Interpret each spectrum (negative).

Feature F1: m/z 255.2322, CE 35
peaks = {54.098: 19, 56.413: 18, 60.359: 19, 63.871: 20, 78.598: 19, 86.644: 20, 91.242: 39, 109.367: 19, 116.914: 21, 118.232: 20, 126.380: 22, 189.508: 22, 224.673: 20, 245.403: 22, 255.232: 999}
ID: Ion formula C16H31O2-; adduct and structure open. This scan alone may not settle the call. tR 18.5 min.

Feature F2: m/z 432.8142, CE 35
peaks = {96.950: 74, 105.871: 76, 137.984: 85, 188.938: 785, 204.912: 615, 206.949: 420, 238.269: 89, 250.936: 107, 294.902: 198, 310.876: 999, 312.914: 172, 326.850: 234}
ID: Likely inorganic or metal-containing ion. Estimated probability 0.80. tR 18.6 min.

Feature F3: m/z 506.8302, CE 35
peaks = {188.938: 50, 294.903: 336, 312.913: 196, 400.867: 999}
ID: Likely inorganic or metal-containing ion. Estimated probability 0.80. tR 18.5 min.

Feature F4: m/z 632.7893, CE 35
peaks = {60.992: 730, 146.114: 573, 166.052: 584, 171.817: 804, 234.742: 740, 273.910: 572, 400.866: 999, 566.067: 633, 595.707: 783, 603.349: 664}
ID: Likely inorganic or metal-containing ion. This scan alone may not settle the call. Estimated probability 0.78. tR 18.4 min.

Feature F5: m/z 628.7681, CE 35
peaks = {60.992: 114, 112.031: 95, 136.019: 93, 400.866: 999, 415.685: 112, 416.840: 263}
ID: Likely inorganic or metal-containing ion. This scan alone may not settle the call. Estimated probability 0.78. tR 18.5 min.

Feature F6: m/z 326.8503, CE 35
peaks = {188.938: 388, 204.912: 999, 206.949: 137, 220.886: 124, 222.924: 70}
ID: Likely inorganic or metal-containing ion. Estimated probability 0.80. tR 18.6 min.

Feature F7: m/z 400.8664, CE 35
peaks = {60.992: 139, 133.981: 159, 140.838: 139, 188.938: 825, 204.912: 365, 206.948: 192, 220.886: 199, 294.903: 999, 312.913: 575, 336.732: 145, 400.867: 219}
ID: Likely inorganic or metal-containing ion. Estimated probability 0.80. tR 18.6 min.

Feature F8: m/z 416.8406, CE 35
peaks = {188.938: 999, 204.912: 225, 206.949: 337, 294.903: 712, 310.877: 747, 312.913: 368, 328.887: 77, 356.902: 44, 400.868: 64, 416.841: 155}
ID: Likely inorganic or metal-containing ion. Estimated probability 0.80. tR 18.5 min.

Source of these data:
Organism: Mus musculus
Mass spectrometer: Thermo Q Exactive Orbitrap
Study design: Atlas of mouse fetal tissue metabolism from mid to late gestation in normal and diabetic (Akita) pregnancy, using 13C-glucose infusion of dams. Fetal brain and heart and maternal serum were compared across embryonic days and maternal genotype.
Sample metadata: time: embryonic day 15; material: fetal brain; health: normal pregnancy (euglycemic); treatment: 13C-glucose infusion of dam for 3 hours; genotype: wild type dam
Study: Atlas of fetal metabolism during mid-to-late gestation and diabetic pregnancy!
